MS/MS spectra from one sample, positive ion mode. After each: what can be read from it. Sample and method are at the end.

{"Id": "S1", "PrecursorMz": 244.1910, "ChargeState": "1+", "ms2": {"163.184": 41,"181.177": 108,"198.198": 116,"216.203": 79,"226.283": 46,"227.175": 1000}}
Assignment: Best ion formula, uncertain: C13H26NO3+. A better scan would help confirm this. Some main peaks are unassigned, so the spectrum may be mixed. Elutes at 10.2 min.

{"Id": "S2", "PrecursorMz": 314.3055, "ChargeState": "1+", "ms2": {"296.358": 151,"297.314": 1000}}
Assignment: Best ion formula, uncertain: C19H40NO2+. Some main peaks are unassigned, so the spectrum may be mixed. Elutes at 9.7 min.

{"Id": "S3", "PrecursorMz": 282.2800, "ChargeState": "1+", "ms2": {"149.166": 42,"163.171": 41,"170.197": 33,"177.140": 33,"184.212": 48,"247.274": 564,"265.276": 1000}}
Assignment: A weak lead: FA 18:1 amide, C18H35NO, [M+H]+. A better scan would help confirm this. Elutes at 9.8 min.

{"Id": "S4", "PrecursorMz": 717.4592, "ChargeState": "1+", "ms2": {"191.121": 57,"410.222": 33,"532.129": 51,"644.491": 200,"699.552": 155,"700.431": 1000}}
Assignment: [M+NH4]+ of C42H57N3O6, probably Antioxidant TH-1790, Cc1cc(C(C)(C)C)c(O)c(C)c1Cn1c(=O)n(Cc2c(C)cc(C(C)(C)C)c(O)c2C)c(=O)n(Cc2c(C)cc(C(C)(C)C)c(O)c2C)c1=O. A better scan would help confirm this. Elutes at 10.7 min.
Peaks:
  m/z 700.431 C42H58N3O6+
Possible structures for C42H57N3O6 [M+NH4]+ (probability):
  Antioxidant TH-1790, Cc1cc(C(C)(C)C)c(O)c(C)c1Cn1c(=O)n(Cc2c(C)cc(C(C)(C)C)c(O)c2C)c(=O)n(Cc2c(C)cc(C(C)(C)C)c(O)c2C)c1=O, p=0.76
  not listed, p=0.24

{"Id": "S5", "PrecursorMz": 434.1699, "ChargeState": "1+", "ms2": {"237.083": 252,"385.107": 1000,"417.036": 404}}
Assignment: Best ion formula, uncertain: C22H26F2N3O2S+. A better scan would help confirm this. Elutes at 10.0 min.

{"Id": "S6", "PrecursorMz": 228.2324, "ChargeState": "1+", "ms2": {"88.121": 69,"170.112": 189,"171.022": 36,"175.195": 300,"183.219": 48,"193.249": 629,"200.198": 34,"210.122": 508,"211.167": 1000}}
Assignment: Best ion formula, uncertain: C14H30NO+. A better scan would help confirm this. Elutes at 10.4 min.

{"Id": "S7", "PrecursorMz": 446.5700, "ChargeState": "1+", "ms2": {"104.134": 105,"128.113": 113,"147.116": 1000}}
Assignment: Reads as siloxane background ion. A better scan would help confirm this. Elutes at 11.6 min.

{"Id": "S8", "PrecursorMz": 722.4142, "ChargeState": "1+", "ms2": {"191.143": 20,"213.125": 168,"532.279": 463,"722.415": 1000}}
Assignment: [M+Na]+ of C42H57N3O6; best candidate, uncertain: Antioxidant TH-1790, Cc1cc(C(C)(C)C)c(O)c(C)c1Cn1c(=O)n(Cc2c(C)cc(C(C)(C)C)c(O)c2C)c(=O)n(Cc2c(C)cc(C(C)(C)C)c(O)c2C)c1=O. Likely class: Benzene and substituted derivatives. Elutes at 10.5 min.
Peaks:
  m/z 191.143 C13H19O+
  m/z 213.125 C13H18NaO+
  m/z 532.279 C29H39N3NaO5+
  m/z 722.415 precursor
Possible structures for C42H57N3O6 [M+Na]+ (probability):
  Antioxidant TH-1790, Cc1cc(C(C)(C)C)c(O)c(C)c1Cn1c(=O)n(Cc2c(C)cc(C(C)(C)C)c(O)c2C)c(=O)n(Cc2c(C)cc(C(C)(C)C)c(O)c2C)c1=O, p=0.57
  CCc1cc(Cn2c(=O)n(Cc3cc(CC)c(O)c(C(C)(C)C)c3)c(=O)n(Cc3cc(CC)c(O)c(C(C)(C)C)c3)c2=O)cc(C(C)(C)C)c1O, p=0.04
  CC(C)c1cc(Cn2c(=O)n(Cc3cc(C(C)C)c(O)c(C(C)C)c3)c(=O)n(Cc3cc(C(C)C)c(O)c(C(C)C)c3)c2=O)cc(C(C)C)c1O, p=0.04
  not listed, p=0.35

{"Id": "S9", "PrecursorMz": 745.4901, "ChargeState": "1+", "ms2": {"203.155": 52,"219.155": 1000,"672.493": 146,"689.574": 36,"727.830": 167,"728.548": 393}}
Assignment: Best ion formula, uncertain: C44H65N4O6+. This ion alone may not settle the call. Some main peaks are unassigned, so the spectrum may be mixed. Elutes at 11.0 min.

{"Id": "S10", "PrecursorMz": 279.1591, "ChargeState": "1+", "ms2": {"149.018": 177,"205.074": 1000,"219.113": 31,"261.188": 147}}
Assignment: Ion formula C16H23O4+; adduct and structure open. A better scan would help confirm this. Some main peaks are unassigned, so the spectrum may be mixed. Elutes at 10.0 min.

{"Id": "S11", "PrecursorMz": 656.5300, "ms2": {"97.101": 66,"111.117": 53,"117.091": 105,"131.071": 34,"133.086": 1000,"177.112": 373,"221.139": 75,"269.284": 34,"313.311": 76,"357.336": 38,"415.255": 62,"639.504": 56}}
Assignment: [M+NH4]+ of C34H70O10; a weak lead is CCCCCCCCCCCCCCCCOCCOCCOCCOCCOCCOCCOCCOCCOCCO or something close to it. Likely class: Organooxygen compounds. Elutes at 10.0 min.
Peaks:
  m/z 97.101 C7H13+
  m/z 111.117 C8H15+
  m/z 117.091 C6H13O2+
  m/z 313.311 C20H41O2+
  m/z 415.255 C18H39O10+
  m/z 639.504 C34H71O10+
Possible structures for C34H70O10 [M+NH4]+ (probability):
  CCCCCCCCCCCCCCCCOCCOCCOCCOCCOCCOCCOCCOCCOCCO, p=0.61
  not listed, p=0.39

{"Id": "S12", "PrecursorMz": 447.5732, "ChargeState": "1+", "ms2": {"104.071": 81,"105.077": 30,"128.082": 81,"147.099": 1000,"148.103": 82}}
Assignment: Low-mass fragments fit 128.082 C5H10N3O+, 104.071 C4H10NO2+. No formula scored well. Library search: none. Elutes at 11.6 min.

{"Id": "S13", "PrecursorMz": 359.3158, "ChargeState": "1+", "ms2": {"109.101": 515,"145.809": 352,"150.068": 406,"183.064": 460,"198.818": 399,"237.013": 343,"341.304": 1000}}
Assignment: Ion formula C21H43O4+; adduct and structure open. Elutes at 11.6 min.

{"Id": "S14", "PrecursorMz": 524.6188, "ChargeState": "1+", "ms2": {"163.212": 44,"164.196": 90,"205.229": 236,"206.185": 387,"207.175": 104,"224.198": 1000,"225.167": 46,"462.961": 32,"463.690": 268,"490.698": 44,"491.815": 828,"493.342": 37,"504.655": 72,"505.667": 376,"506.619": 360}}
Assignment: Reads as inorganic or metal-containing ion. A better scan would help confirm this. Elutes at 11.7 min.

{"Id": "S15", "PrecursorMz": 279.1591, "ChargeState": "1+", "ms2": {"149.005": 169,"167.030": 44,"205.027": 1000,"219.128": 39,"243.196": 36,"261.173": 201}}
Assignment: Ion formula C16H23O4+; adduct and structure open. A better scan would help confirm this. Some main peaks are unassigned, so the spectrum may be mixed. Elutes at 10.9 min.

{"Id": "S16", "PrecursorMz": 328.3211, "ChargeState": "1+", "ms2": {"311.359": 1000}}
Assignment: Ion formula C20H42NO2+; adduct and structure open. A better scan would help confirm this. Some main peaks are unassigned, so the spectrum may be mixed. Elutes at 10.6 min.

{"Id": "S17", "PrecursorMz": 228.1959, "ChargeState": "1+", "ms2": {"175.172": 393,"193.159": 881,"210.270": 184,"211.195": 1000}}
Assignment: Best ion formula, uncertain: C13H26NO2+. Elutes at 10.2 min.

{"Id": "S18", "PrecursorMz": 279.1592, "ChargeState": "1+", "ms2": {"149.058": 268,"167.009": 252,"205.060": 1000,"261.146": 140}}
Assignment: Ion formula C16H23O4+; adduct and structure open. A better scan would help confirm this. Some main peaks are unassigned, so the spectrum may be mixed. Elutes at 11.3 min.

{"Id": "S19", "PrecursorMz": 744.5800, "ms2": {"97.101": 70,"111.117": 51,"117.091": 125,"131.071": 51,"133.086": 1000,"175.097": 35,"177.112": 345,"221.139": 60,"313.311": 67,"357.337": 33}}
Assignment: [M+NH4]+ of C38H78O12; a weak lead is CCCCCCCCCCCCCCCCOCCOCCOCCOCCOCCOCCOCCOCCOCCOCCOCCO or something close to it. Likely class: Organooxygen compounds. Elutes at 9.7 min.
Peaks:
  m/z 97.101 C7H13+
  m/z 111.117 C8H15+
  m/z 117.091 C6H13O2+
  m/z 131.071 C6H11O3+
  m/z 133.086 C6H13O3+
  m/z 177.112 C8H17O4+
  m/z 221.139 C10H21O5+
  m/z 313.311 C20H41O2+
Possible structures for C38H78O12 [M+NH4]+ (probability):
  CCCCCCCCCCCCCCCCOCCOCCOCCOCCOCCOCCOCCOCCOCCOCCOCCO, p=0.62
  not listed, p=0.38

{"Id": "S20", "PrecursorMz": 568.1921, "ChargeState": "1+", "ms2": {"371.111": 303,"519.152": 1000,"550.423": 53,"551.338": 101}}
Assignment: Reads as siloxane background ion. A better scan would help confirm this. Elutes at 11.1 min.

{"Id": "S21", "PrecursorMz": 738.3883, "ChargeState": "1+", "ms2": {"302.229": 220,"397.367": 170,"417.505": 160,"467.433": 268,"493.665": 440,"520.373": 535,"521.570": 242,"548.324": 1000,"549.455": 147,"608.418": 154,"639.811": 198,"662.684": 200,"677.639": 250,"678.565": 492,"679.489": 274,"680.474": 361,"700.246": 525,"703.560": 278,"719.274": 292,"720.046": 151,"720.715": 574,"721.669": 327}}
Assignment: Best ion formula, uncertain: C42H57KN3O6+. This ion alone may not settle the call. Elutes at 10.7 min.

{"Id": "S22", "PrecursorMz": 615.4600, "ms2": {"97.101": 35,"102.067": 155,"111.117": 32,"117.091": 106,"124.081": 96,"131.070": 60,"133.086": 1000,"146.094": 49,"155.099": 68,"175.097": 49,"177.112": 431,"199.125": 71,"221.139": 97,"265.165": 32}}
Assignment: Low-mass fragments fit 133.086 C6H13O3+, 131.070 C6H11O3+, 117.091 C6H13O2+. Often a marker: 133.086 (polyethylene glycol unit); isomers are possible. No formula scored well. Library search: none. Elutes at 10.3 min.

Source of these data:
MS platform: LTQ Velos ETD
Study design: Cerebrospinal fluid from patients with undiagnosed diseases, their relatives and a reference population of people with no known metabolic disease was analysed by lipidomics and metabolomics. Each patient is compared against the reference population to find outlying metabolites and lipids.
Method: LC-MS/MS lipidomics, positive mode
Run type: pooled QC
Project: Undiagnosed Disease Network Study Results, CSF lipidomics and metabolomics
